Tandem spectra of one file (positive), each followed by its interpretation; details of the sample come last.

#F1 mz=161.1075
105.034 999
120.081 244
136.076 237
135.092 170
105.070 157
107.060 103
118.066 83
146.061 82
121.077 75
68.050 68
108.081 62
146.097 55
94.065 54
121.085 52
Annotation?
Tentative composition C10H13N2+. Much of the strong signal is not assigned to this ion. Eluted at 130 s.

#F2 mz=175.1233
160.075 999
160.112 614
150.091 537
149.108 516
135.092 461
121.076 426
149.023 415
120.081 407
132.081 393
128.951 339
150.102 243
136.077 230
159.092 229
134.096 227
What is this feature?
The ion is C11H15N2+. Eluted at 130 s.

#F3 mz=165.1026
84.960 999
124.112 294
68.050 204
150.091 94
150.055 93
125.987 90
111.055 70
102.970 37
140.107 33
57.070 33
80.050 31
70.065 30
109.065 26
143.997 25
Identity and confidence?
Tentative composition C9H13N2O+. A better scan would help confirm this. Much of the strong signal is not assigned to this ion. Eluted at 131 s.

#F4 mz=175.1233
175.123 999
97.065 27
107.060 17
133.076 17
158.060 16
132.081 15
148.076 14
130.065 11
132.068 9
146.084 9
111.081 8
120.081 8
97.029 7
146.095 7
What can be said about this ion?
Tentative composition C11H15N2+. Eluted at 131 s.
Assigned peaks: 107.060 C6H7N2+ loss of C5H8 | 120.081 C8H10N+ loss of C3H5N | 130.065 C9H8N+ loss of C2H7N | 132.068 C8H8N2+• | 132.081 C9H10N+ loss of C2H5N | 133.076 C8H9N2+ loss of C3H6 | 146.084 C9H10N2+• | 175.123 C11H15N2+ (precursor)
Ranked candidates for C11H14N2 [M+H]+: 1,9-diazatricyclo[6.4.1.04,13]trideca-4(13),5,7-triene, c1cc2c3c(c1)NCCCN3CC2: 0.11 | spiro[1,3-dihydrobenzimidazole-2,1'-cyclopentane], c1ccc2c(c1)NC1(CCCC1)N2: 0.06 | 2-methyl-1,2,3,5,6,7-hexahydropyrrolo[2,3-f]indole, CC1Cc2cc3c(cc2N1)CCN3: 0.04 | spiro[1,2-dihydropyrrolo[3,2-b]pyridine-3,1'-cyclopentane], c1cnc2c(c1)NCC21CCCC1: 0.04 | other: 0.75

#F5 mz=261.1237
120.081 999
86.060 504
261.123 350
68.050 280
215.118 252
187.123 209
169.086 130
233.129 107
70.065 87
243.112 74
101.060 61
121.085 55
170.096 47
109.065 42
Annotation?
Likely cyclo(-L-Phe-D-6-Hyp), O=C1C(Cc2ccccc2)N=C(O)C2(O)CCCN12 or a close isomer (C14H16N2O3, [M+H]+). Class: Carboxylic acids and derivatives. Eluted at 132 s.
Assigned peaks: 68.050 C4H6N+ | 70.065 C4H8N+ | 86.060 C4H8NO+ | 101.060 C5H9O2+ | 109.065 C7H9O+ | 120.081 C8H10N+ | 169.086 C9H13O3+ loss of C5H4N2 | 170.096 C12H12N+ loss of C2H5NO3 | 187.123 C12H15N2+ loss of C2H2O3 | 215.118 C13H15N2O+ loss of CH2O2 | 233.129 C13H17N2O2+ loss of CO | 261.123 C14H17N2O3+ (precursor)
Ranked candidates for C14H16N2O3 [M+H]+: cyclo(-L-Phe-D-6-Hyp), O=C1C(Cc2ccccc2)N=C(O)C2(O)CCCN12: 0.15 | cyclo(Phe-4-Hyp), O=C1C(Cc2ccccc2)N=C(O)C2CC(O)CN12: 0.15 | 3S-hydroxylcyclo(S-Pro-S-Phe), O=C1NC(Cc2ccccc2)C(=O)N2C(O)CCC12: 0.08 | other: 0.62

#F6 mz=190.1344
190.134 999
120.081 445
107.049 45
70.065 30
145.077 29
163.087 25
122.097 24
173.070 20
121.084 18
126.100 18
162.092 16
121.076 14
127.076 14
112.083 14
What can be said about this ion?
Tentative composition C11H16N3+. A better scan would help confirm this. Eluted at 132 s.
Assigned peaks: 70.065 C4H8N+ | 120.081 C8H10N+ loss of C3H6N2 | 122.097 C8H12N+ loss of C3H4N2 | 145.077 C9H9N2+ loss of C2H7N | 190.134 C11H16N3+ (precursor)

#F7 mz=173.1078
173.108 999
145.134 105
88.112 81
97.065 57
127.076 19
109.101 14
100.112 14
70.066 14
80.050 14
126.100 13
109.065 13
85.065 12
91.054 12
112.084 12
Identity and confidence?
The ion is C11H13N2+. A better scan would help confirm this. Eluted at 133 s.

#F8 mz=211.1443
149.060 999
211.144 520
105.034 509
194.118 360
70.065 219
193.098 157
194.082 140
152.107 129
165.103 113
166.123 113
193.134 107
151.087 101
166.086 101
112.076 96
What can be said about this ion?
Ion C11H19N2O2+, likely [M+H]+ of C11H18N2O2; structure open. Eluted at 133 s.
Assigned peaks: 70.065 C4H8N+ | 105.034 C7H5O+ | 112.076 C6H10NO+ loss of C5H9NO | 151.087 C8H11N2O+ loss of C3H8O | 152.107 C9H14NO+ loss of C2H5NO | 165.103 C9H13N2O+ loss of C2H6O | 166.086 C9H12NO2+ loss of C2H7N | 166.123 C10H16NO+ loss of CH3NO | 193.134 C11H17N2O+ loss of H2O | 194.118 C11H16NO2+ loss of NH3 | 211.144 C11H19N2O2+ (precursor)

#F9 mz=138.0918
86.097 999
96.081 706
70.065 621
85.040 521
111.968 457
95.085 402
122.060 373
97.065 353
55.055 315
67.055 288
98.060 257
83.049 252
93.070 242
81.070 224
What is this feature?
The ion is C8H12NO+. Eluted at 134 s.
Assigned peaks: 55.055 C4H7+ loss of C4H5NO | 67.055 C5H7+ loss of C3H5NO | 70.065 C4H8N+ loss of C4H4O | 81.070 C6H9+ loss of C2H3NO | 83.049 C5H7O+ loss of C3H5N | 93.070 C7H9+ loss of CH3NO | 95.085 C7H11+ loss of HNCO | 96.081 C6H10N+ loss of C2H2O | 97.065 C6H9O+ loss of C2H3N | 98.060 C5H8NO+ loss of C3H4 | 122.060 C7H8NO+ loss of CH4

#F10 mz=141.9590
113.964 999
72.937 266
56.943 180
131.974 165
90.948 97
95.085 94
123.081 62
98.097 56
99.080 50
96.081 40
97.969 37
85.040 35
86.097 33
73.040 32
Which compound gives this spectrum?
Reads as iron adduct ion (FeC3H4NO2+). Eluted at 136 s.

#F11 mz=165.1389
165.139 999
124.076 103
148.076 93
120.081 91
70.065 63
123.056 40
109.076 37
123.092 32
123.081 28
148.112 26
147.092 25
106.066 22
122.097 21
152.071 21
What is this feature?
Tentative composition C10H17N2+. Eluted at 137 s.
Assigned peaks: 70.065 C4H8N+ loss of C6H9N | 106.066 C7H8N+ loss of C3H9N | 109.076 C6H9N2+ loss of C4H8 | 120.081 C8H10N+ loss of C2H7N | 122.097 C8H12N+ loss of C2H5N | 123.092 C7H11N2+ loss of C3H6 | 148.112 C10H14N+ loss of NH3 | 165.139 C10H17N2+ (precursor)

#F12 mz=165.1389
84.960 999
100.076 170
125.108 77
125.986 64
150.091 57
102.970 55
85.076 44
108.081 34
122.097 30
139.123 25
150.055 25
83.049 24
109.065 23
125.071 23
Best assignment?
Tentative composition C10H17N2+. A better scan would help confirm this. Much of the strong signal is not assigned to this ion. Eluted at 137 s.

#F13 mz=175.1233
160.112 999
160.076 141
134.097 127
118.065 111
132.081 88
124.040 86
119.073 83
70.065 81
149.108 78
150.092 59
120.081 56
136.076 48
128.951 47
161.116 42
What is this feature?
Tentative composition C11H15N2+. Eluted at 139 s.

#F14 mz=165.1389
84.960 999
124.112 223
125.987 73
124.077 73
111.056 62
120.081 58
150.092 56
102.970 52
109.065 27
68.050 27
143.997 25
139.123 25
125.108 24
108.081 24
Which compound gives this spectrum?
Tentative composition C10H17N2+. A better scan would help confirm this. Much of the strong signal is not assigned to this ion. Eluted at 139 s.

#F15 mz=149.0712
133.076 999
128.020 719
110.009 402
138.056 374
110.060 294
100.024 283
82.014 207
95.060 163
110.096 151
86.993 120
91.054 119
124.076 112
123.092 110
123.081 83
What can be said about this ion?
Tentative composition C8H9N2O+. Much of the strong signal is not assigned to this ion. Eluted at 139 s.

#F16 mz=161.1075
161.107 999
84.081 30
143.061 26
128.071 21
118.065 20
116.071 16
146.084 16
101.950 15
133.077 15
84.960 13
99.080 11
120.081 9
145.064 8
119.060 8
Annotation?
The ion is C10H13N2+. Eluted at 140 s.

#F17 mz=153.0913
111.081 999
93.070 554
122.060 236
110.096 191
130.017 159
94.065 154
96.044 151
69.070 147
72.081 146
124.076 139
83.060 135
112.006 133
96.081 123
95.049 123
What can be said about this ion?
The ion is C9H13O2+. A better scan would help confirm this. Eluted at 141 s.
Assigned peaks: 69.070 C5H9+ loss of C4H4O2 | 93.070 C7H9+ loss of C2H4O2 | 95.049 C6H7O+ loss of C3H6O | 111.081 C7H11O+ loss of C2H2O

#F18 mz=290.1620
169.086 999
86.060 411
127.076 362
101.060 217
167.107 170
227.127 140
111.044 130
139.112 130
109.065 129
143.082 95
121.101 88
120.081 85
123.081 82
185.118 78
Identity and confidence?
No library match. Formula: undetermined. Low-mass fragments fit 143.082 C6H11N2O2+, 139.112 C9H15O+, 127.076 C7H11O2+, 123.081 C8H11O+, 121.101 C9H13+, 120.081 C8H10N+, 111.044 C6H7O2+, 109.065 C7H9O+, 101.060 C5H9O2+, 86.060 C4H8NO+. Eluted at 143 s.

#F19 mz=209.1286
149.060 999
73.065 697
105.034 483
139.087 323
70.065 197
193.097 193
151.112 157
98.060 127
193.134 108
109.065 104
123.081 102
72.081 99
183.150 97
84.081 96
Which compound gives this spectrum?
Tentative composition C11H17N2O2+. A better scan would help confirm this. Eluted at 146 s.
Assigned peaks: 70.065 C4H8N+ | 72.081 C4H10N+ | 73.065 C4H9O+ | 84.081 C5H10N+ | 98.060 C5H8NO+ | 105.034 C7H5O+ | 109.065 C7H9O+ | 123.081 C8H11O+ loss of C3H6N2O | 139.087 C7H11N2O+ loss of C4H6O | 149.060 C9H9O2+ loss of C2H8N2 | 151.112 C10H15O+ loss of CH2N2O | 193.097 C10H13N2O2+ loss of CH4

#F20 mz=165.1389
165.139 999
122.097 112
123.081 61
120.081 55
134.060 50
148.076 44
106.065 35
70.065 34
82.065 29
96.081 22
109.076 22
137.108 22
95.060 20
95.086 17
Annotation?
Tentative composition C10H17N2+. Eluted at 146 s.
Assigned peaks: 70.065 C4H8N+ loss of C6H9N | 82.065 C5H8N+ loss of C5H9N | 95.060 C5H7N2+ loss of C5H10 | 95.086 C7H11+ loss of C3H6N2 | 96.081 C6H10N+ loss of C4H7N | 106.065 C7H8N+ loss of C3H9N | 109.076 C6H9N2+ loss of C4H8 | 120.081 C8H10N+ loss of C2H7N | 122.097 C8H12N+ loss of C2H5N | 137.108 C8H13N2+ loss of C2H4 | 165.139 C10H17N2+ (precursor)
Ranked candidates for C10H16N2 [M+H]+: C1=C(C2=NCCCC2)CCCN1: 0.11 | other: 0.89

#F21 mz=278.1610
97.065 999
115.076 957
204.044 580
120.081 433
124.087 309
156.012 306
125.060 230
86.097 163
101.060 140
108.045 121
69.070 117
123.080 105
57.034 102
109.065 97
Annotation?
Tentative composition C12H24NO6+. Eluted at 146 s.
Assigned peaks: 57.034 C3H5O+ | 69.070 C5H9+ | 97.065 C6H9O+ | 101.060 C5H9O2+ | 109.065 C7H9O+ | 115.076 C6H11O2+ | 123.080 C8H11O+ | 125.060 C7H9O2+

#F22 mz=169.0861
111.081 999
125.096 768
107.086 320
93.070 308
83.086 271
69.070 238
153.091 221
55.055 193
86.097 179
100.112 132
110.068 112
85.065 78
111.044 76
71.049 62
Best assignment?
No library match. Formula: undetermined. Precursor loses CO2 to 125.096, C3H2O3 to 83.086. Low-mass fragments fit 153.091 C9H13O2+, 125.096 C8H13O+, 111.081 C7H11O+, 111.044 C6H7O2+, 107.086 C8H11+, 93.070 C7H9+, 85.065 C5H9O+, 83.086 C6H11+, 71.049 C4H7O+, 69.070 C5H9+, 55.055 C4H7+. Eluted at 147 s.

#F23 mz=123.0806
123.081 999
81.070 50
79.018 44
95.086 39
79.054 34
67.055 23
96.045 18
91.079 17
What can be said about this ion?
Ion C8H11O+, likely [M+H]+ of C8H10O; structure open. Eluted at 147 s.
Assigned peaks: 67.055 C5H7+ loss of C3H4O | 79.018 C5H3O+ loss of C3H8 | 79.054 C6H7+ loss of C2H4O | 81.070 C6H9+ loss of C2H2O | 95.086 C7H11+ loss of CO | 123.081 C8H11O+ (precursor)
Ranked candidates for C8H10O [M+H]+: 2-Phenylethanol, OCCc1ccccc1: 0.07 | 2-Methylbenzyl alcohol, Cc1ccccc1CO: 0.04 | 2,6-Xylenol, Cc1cccc(C)c1O: 0.04 | 1-Phenylethanol, CC(O)c1ccccc1: 0.03 | other: 0.82

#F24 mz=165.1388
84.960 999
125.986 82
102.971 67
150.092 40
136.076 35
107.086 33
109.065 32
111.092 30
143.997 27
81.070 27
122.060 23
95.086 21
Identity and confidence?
Tentative composition C10H17N2+. A better scan would help confirm this. Much of the strong signal is not assigned to this ion. Eluted at 147 s.

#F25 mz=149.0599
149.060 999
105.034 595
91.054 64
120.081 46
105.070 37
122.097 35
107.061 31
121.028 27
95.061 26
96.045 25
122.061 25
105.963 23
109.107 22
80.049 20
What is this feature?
Ion C9H9O2+, likely [M+H]+ of C9H8O2; structure open. Eluted at 148 s.
Assigned peaks: 91.054 C7H7+ loss of C2H2O2 | 105.034 C7H5O+ loss of C2H4O | 105.070 C8H9+ loss of CO2 | 121.028 C7H5O2+ loss of C2H4 | 149.060 C9H9O2+ (precursor)
Ranked candidates for C9H8O2 [M+H]+: Cinnamic acid, O=C(O)C=Cc1ccccc1: 0.22 | Vinyl benzoate, C=COC(=O)c1ccccc1: 0.12 | other: 0.66

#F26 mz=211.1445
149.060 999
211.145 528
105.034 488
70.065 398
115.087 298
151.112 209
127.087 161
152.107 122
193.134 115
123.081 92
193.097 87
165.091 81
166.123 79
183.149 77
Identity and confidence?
Tentative composition C11H19N2O2+. Eluted at 151 s.
Assigned peaks: 70.065 C4H8N+ | 105.034 C7H5O+ | 115.087 C5H11N2O+ loss of C6H8O | 123.081 C8H11O+ loss of C3H8N2O | 127.087 C6H11N2O+ loss of C5H8O | 151.112 C10H15O+ loss of CH4N2O | 152.107 C9H14NO+ loss of C2H5NO | 165.091 C10H13O2+ loss of CH6N2 | 166.123 C10H16NO+ loss of CH3NO | 183.149 C10H19N2O+ loss of CO | 193.134 C11H17N2O+ loss of H2O | 211.145 C11H19N2O2+ (precursor)
Ranked candidates: 3,4-Methylenedioxy-N-methylamphetamine (MDMA), CNC(C)Cc1ccc2c(c1)OCO2 as [M+NH4]+: 0.19 | Cyclo(proline-leucine), CC(C)CC1NC(=O)C2CCCN2C1=O as [M+H]+: 0.06 | other: 0.75

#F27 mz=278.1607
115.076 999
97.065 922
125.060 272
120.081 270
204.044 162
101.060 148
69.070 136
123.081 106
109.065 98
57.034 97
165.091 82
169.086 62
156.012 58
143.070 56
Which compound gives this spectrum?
Tentative composition C12H24NO6+. A better scan would help confirm this. Eluted at 152 s.
Assigned peaks: 57.034 C3H5O+ | 69.070 C5H9+ | 97.065 C6H9O+ | 101.060 C5H9O2+ | 109.065 C7H9O+ | 115.076 C6H11O2+ | 123.081 C8H11O+ | 125.060 C7H9O2+ | 143.070 C7H11O3+ | 165.091 C10H13O2+ | 169.086 C9H13O3+

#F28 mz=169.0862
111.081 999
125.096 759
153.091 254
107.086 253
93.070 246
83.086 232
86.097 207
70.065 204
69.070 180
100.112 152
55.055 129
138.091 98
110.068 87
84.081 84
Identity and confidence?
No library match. Formula: undetermined. Precursor loses CO2 to 125.096, C3H2O3 to 83.086. Low-mass fragments fit 125.096 C8H13O+, 111.081 C7H11O+, 107.086 C8H11+, 93.070 C7H9+, 83.086 C6H11+, 69.070 C5H9+, 55.055 C4H7+. Eluted at 152 s.

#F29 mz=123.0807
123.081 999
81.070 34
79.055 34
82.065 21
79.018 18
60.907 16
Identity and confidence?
Ion C8H11O+, likely [M+H]+ of C8H10O; structure open. Eluted at 152 s.
Assigned peaks: 79.018 C5H3O+ loss of C3H8 | 79.055 C6H7+ loss of C2H4O | 81.070 C6H9+ loss of C2H2O | 123.081 C8H11O+ (precursor)
Ranked candidates for C8H10O [M+H]+: bicyclo[4.2.0]oct-2-en-7-one, O=C1CC2C=CCCC12: 0.09 | 4-methylbicyclo[2.2.1]hept-5-en-2-one, CC12C=CC(C1)C(=O)C2: 0.06 | 2-methyl-5-prop-2-enylfuran, C=CCc1ccc(C)o1: 0.03 | other: 0.82

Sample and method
Species: Homo sapiens
Instrument: Q Exactive
Preparation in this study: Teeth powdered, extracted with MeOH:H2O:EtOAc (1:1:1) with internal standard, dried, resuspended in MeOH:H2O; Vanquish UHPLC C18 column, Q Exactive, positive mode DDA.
Material: tooth crown (enamel and dentin)
Method: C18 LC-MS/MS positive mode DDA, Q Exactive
Treatment: hydrogen peroxide bleaching
Dataset: phase 3 300 human teeth samples
Keywords: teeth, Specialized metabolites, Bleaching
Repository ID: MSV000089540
